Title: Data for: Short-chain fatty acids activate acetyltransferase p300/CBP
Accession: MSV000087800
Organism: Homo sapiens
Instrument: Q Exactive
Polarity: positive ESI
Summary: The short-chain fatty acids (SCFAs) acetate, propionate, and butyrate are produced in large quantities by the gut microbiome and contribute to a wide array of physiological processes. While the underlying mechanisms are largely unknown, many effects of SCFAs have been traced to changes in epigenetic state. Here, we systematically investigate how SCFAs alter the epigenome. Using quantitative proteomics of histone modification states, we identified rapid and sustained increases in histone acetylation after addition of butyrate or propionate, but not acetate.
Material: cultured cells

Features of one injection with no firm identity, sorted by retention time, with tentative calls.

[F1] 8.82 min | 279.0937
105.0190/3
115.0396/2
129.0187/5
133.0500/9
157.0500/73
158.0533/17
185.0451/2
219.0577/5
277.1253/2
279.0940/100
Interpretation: Tentative composition C18H16OP+.

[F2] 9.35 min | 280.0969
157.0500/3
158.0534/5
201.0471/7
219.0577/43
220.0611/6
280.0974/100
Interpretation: Tentative composition C18H16OP+. The selected precursor is its M+1 isotope peak.

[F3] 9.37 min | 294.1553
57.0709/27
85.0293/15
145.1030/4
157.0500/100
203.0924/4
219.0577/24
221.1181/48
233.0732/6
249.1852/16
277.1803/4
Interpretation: [M+NH4]+ of C12H20O7, probably Triethyl citrate, CCOC(=O)CC(O)(CC(=O)OCC)C(=O)OCC. Class: Carboxylic acids and derivatives. Confidence 0.70.
Fragment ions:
57.0709: C4H9+
85.0293: C4H5O2+
203.0924: C9H15O5+ (C3H9NO2 lost)
Chance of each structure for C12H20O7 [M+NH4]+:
Triethyl citrate, CCOC(=O)CC(O)(CC(=O)OCC)C(=O)OCC (0.70)
not listed (0.30)

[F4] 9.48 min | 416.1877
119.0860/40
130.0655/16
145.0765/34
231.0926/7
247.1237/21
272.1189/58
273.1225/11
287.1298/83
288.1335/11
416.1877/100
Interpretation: Small ions: 145.0765 C9H9N2+, 130.0655 C9H8N+, 119.0860 C9H11+.

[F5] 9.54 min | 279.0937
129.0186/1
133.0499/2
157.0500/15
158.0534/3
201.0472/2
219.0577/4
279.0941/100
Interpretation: Tentative composition C18H16OP+.

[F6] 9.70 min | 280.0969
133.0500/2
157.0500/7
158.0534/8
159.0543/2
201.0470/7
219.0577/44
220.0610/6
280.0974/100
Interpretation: Tentative composition C18H16OP+. The selected precursor is its M+1 isotope peak.

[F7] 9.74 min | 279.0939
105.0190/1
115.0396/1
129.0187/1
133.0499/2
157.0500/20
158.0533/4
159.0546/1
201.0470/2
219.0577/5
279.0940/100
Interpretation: Tentative composition C18H16OP+.

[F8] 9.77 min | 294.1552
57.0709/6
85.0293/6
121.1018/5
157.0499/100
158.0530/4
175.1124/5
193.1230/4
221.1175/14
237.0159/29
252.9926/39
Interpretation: [M+NH4]+ of C12H20O7; a weak lead is Triethyl citrate, CCOC(=O)CC(O)(CC(=O)OCC)C(=O)OCC or something close to it. Confidence 0.51.
Fragment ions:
57.0709: C4H9+
85.0293: C4H5O2+
121.1018: C9H13+
Chance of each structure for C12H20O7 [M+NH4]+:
Triethyl citrate, CCOC(=O)CC(O)(CC(=O)OCC)C(=O)OCC (0.46)
not listed (0.54)
